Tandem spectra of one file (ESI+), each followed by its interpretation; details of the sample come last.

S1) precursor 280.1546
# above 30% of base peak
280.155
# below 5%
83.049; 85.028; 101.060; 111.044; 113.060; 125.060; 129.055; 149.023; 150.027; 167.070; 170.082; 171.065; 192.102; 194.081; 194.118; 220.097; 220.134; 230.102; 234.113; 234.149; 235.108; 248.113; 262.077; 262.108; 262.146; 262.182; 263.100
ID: Tentative composition C15H22NO4+. Elutes at 68 s.
Peak formulas, by exact mass: 280.155 C15H22NO4+ (precursor); 234.149 C14H20NO2+ (CH2O2 lost); 234.113 C13H16NO3+ (C2H6O lost); 220.134 C13H18NO2+ (C2H4O2 lost); 220.097 C12H14NO3+ (C3H8O lost); 194.118 C11H16NO2+ (C4H6O2 lost); 194.081 C10H12NO3+ (C5H10O lost); 192.102 C11H14NO2+ (C4H8O2 lost); 171.065 C8H11O4+; 170.082 C8H12NO3+; 167.070 C9H11O3+; 149.023 C8H5O3+; 129.055 C6H9O3+; 125.060 C7H9O2+; 113.060 C6H9O2+; 111.044 C6H7O2+; 101.060 C5H9O2+; 85.028 C4H5O2+; 83.049 C5H7O+

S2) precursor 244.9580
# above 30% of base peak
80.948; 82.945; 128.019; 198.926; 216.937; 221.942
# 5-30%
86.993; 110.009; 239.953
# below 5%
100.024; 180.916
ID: Reads as inorganic or metal-containing ion. Elutes at 39 s.

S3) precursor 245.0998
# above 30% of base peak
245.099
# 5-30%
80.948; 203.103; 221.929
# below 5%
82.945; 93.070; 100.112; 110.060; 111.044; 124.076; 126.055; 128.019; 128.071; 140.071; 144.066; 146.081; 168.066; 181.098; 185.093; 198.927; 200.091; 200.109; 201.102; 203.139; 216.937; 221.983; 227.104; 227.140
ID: Tentative composition C9H18NaO6+. The call may need more than this one scan. Elutes at 68 s.

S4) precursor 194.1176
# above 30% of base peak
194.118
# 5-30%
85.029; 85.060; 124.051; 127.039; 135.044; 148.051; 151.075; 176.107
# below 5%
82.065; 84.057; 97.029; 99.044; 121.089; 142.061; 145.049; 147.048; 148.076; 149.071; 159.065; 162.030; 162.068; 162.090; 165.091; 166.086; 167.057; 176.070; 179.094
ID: Neutral losses: H2O to 176.107, C2H4 to 166.086, C2H6O to 148.076, C3H9N to 135.044. Low-mass fragments fit 149.071 C8H9N2O+, 124.051 C5H6N3O+, 99.044 C5H7O2+, 97.029 C5H5O2+, 85.029 C4H5O2+, 82.065 C5H8N+. Elutes at 59 s.

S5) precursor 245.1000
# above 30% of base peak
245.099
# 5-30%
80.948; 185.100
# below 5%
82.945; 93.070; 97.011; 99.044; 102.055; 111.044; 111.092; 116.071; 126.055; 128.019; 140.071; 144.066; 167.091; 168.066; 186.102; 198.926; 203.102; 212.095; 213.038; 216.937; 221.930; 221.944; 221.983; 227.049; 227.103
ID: Tentative composition C9H18NaO6+. The call may need more than this one scan. Elutes at 56 s.

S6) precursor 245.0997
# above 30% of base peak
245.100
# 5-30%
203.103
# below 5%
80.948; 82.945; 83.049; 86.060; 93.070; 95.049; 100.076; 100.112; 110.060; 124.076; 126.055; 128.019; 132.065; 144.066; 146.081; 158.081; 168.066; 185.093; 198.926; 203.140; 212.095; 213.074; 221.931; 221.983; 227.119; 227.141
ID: Neutral losses: CH4O to 213.074. Low-mass fragments fit 168.066 C8H10NO3+, 126.055 C6H8NO2+, 124.076 C7H10NO+, 110.060 C6H8NO+, 100.076 C5H10NO+, 95.049 C6H7O+, 93.070 C7H9+, 86.060 C4H8NO+, 83.049 C5H7O+. Elutes at 62 s.

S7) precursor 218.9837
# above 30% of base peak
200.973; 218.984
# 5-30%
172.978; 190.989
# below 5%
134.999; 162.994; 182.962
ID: Reads as inorganic or metal-containing ion. A better scan would help confirm this. Elutes at 34 s.

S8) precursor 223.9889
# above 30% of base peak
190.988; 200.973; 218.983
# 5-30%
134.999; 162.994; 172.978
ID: Reads as metal adduct ion. Elutes at 33 s.

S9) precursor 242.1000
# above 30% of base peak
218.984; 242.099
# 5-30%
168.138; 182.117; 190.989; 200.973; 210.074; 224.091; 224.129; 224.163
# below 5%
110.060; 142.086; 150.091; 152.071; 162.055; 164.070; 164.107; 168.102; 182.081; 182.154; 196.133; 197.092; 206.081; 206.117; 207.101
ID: Composition C9H17NNaO5+; not identified further. Another ion of the same compound would help confirm this. Elutes at 64 s.

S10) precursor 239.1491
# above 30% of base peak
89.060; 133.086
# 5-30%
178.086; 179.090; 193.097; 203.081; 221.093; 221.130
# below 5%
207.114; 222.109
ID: Candidate ion formulas, none certain: C10H23O6+ (score 0.55, explains 39%). The first would be C10H22O6 as [M+H]+. Assuming C10H23O6+: fragments: 133.086 C6H13O3+, 89.060 C4H9O2+. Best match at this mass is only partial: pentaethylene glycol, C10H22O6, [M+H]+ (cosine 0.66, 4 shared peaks). Elutes at 59 s.

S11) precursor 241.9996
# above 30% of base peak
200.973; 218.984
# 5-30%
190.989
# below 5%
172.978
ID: Reads as inorganic or metal-containing ion. Elutes at 37 s.

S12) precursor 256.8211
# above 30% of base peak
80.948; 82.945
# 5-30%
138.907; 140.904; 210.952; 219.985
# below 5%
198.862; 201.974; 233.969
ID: Reads as inorganic or metal-containing ion. Elutes at 53 s.

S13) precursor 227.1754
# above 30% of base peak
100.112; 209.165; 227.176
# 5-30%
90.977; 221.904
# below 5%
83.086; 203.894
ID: Tentatively 1,8-diazacyclotetradecane-2,7-dione, O=C1CCCCC(=O)NCCCCCCN1 (C12H22N2O2, [M+H]+). Elutes at 29 s.
Peak formulas, by exact mass: 227.176 C12H23N2O2+ (precursor); 209.165 C12H21N2O+ (H2O lost); 100.112 C6H14N+; 83.086 C6H11+
Chance of each structure for C12H22N2O2 [M+H]+: 0.64 1,8-diazacyclotetradecane-2,7-dione, O=C1CCCCC(=O)NCCCCCCN1; 0.36 something else

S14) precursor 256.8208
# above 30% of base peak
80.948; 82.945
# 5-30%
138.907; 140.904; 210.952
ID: Reads as inorganic or metal-containing ion. Elutes at 48 s.

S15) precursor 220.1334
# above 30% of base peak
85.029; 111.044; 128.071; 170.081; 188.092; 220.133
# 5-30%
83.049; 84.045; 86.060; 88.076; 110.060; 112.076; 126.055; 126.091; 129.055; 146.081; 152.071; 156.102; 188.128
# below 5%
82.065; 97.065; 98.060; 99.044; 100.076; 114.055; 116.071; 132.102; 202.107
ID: C13H18NO2+; most likely C13H17NO2 as [M+H]+. No structure assigned. Elutes at 65 s.
Peak formulas, by exact mass: 220.133 C13H18NO2+ (precursor); 156.102 C8H14NO2+ (C5H4 lost); 152.071 C8H10NO2+ (C5H8 lost); 132.102 C6H14NO2+ (C7H4 lost); 128.071 C6H10NO2+ (C7H8 lost); 126.091 C7H12NO+ (C6H6O lost); 126.055 C6H8NO2+ (C7H10 lost); 116.071 C5H10NO2+; 114.055 C5H8NO2+; 112.076 C6H10NO+; 111.044 C6H7O2+; 110.060 C6H8NO+; 100.076 C5H10NO+; 99.044 C5H7O2+; 98.060 C5H8NO+; 97.065 C6H9O+; 88.076 C4H10NO+; 86.060 C4H8NO+; 85.029 C4H5O2+; 84.045 C4H6NO+; 83.049 C5H7O+; 82.065 C5H8N+

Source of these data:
Source given for the study: Ocean Environmental Samples
MS platform: Q Exactive
Method: Q Exactive
Study: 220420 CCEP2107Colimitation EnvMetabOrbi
